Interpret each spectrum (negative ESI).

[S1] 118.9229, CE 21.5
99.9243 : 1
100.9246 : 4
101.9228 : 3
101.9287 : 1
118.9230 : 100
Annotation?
Reads as inorganic or metal-containing ion. Estimated probability 0.80. Retention time: 39.7 min.

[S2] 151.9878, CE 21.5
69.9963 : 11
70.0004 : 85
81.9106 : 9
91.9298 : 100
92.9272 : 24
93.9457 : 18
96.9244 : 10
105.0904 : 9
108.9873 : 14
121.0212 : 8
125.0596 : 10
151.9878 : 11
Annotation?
Reads as inorganic or metal-containing ion. Estimated probability 0.80. Retention time: 39.7 min.

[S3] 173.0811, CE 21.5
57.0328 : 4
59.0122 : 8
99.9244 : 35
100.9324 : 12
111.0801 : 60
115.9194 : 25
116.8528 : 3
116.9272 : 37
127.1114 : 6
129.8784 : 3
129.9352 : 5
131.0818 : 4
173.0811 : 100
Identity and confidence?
Reads as inorganic or metal-containing ion. Estimated probability 0.80. Retention time: 39.7 min.

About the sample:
Organism or sample type: Solanum lycopersicum
Instrument: Thermo Q Exactive Plus Orbitrap
Study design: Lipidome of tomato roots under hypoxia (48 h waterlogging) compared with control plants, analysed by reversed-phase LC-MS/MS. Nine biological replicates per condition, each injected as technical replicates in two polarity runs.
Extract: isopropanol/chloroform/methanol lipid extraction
Strain: Moneymaker
Material: roots
Treatment: hypoxia (48 h waterlogging)
Method: C30 reversed phase, negative mode
Title: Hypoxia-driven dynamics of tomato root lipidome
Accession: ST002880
